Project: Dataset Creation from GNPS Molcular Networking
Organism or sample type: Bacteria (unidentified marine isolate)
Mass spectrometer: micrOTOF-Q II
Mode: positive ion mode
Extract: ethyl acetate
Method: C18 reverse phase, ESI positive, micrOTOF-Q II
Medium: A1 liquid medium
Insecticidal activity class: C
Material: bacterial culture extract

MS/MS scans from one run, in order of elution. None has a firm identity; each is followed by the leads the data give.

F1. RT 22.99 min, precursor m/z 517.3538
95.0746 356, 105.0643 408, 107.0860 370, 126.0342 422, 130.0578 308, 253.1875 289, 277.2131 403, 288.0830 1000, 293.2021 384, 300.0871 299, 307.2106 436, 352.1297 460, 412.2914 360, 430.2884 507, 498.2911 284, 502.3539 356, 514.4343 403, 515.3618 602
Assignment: Fragments with one fitting formula: 107.0860 C8H11+, 105.0643 C3H9N2O2+.

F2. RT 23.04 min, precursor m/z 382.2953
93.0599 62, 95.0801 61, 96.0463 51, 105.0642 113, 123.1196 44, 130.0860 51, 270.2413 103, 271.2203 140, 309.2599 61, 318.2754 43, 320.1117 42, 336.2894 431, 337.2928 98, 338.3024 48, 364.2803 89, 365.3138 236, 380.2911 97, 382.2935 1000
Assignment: Mass differences fit CO2 to 338.3024, CH2O2 to 336.2894. Composition C22H40NO4+; not identified further.

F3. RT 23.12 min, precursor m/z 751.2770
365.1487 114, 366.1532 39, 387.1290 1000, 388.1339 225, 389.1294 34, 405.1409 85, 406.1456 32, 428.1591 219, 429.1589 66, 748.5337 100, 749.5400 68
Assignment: Likely formula C21H20N2O4 ([2M+Na]+, ion C42H40N4NaO8+). Another ion of the same compound would help confirm this. (p = 0.78)

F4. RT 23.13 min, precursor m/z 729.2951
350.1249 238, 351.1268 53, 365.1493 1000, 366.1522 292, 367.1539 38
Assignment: Best ion formula, uncertain: C42H41N4O8+. Another ion of the same compound would help confirm this. (p = 0.55)

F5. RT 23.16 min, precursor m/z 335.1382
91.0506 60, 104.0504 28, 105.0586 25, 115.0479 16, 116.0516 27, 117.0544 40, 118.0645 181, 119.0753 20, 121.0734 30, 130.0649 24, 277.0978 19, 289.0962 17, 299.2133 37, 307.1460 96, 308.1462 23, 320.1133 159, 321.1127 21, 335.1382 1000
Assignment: Likely formula C20H18N2O3 ([M+H]+, ion C20H19N2O3+). (p = 0.79).
Ranked candidates for C20H18N2O3 [M+H]+: COc1ccc(C=c2[nH]c(=O)c(=Cc3ccccc3)nc2OC)cc1 (0.09); COc1ccc(C=c2[nH]c(=O)c(=Cc3ccccc3)n(C)c2=O)cc1 (0.05); other (0.86)

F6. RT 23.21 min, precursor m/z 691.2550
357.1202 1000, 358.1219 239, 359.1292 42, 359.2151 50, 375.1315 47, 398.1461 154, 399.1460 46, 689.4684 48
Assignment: Likely formula C20H18N2O3 ([2M+Na]+, ion C40H36N4NaO6+). Another ion of the same compound would help confirm this. (p = 0.75)

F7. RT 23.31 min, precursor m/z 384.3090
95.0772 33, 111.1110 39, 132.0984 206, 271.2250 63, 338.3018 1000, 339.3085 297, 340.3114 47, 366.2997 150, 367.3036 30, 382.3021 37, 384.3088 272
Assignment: Mass differences fit CH2O2 to 338.3018. Tentative formulas, best first: C22H42NO4+ (45% of fragment height). If right, neutral C22H41NO4, [M+H]+.

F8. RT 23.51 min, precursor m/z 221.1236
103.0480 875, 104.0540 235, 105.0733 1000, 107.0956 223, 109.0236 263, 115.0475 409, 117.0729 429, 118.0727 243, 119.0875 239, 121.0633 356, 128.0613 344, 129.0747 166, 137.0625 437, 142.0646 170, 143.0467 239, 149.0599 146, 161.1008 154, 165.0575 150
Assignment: Mass differences fit C2H4O2 to 161.1008.

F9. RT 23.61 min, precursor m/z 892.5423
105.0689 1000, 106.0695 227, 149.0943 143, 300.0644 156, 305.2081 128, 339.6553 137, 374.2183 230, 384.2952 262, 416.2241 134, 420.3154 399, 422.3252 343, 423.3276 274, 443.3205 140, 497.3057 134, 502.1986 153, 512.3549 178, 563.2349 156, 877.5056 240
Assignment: Best ion formula, uncertain: C48H78NO14+. (p = 0.59)

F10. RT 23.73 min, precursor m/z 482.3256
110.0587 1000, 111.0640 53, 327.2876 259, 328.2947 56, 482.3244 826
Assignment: Tentative formulas, best first: C23H49NO7P+ (85% of fragment height).

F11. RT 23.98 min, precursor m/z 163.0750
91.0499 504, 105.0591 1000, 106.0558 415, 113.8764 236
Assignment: Best ion formula, uncertain: C10H11O2+. Much of the strong signal is not assigned to this ion.

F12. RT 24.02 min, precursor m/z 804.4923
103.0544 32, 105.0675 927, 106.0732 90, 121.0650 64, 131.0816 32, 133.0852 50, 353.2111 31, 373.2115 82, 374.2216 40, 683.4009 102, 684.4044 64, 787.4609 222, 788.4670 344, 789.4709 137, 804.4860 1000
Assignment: Mass differences fit NH3 to 787.4609. Fragments with one fitting formula: 121.0650 C8H9O+.

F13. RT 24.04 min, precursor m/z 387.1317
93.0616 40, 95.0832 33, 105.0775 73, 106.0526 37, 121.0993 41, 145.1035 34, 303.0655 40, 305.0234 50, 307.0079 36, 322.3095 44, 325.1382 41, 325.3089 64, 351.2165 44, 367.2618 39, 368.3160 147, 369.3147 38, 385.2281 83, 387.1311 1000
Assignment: Composition C21H20N2NaO4+; not identified further. Another ion of the same compound would help confirm this.

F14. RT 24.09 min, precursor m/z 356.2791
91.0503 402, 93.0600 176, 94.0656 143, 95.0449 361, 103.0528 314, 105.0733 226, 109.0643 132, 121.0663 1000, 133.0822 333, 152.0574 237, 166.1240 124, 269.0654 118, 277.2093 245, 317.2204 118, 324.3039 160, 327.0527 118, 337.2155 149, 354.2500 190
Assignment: Best ion formula, uncertain: C20H38NO4+. Much of the strong signal is not assigned to this ion.

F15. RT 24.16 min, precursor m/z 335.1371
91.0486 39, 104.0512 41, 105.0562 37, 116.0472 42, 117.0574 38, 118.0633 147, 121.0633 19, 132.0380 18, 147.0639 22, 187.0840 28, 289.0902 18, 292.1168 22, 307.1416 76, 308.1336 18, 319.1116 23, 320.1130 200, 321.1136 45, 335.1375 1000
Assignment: Mass differences fit CO to 307.1416. Likely formula C20H18N2O3 ([M+H]+, ion C20H19N2O3+). (p = 0.80).
Ranked candidates for C20H18N2O3 [M+H]+: COc1ccc(C=c2[nH]c(=O)c(=Cc3ccccc3)nc2OC)cc1 (0.09); COc1ccc(C=c2[nH]c(=O)c(=Cc3ccccc3)n(C)c2=O)cc1 (0.05); other (0.86)
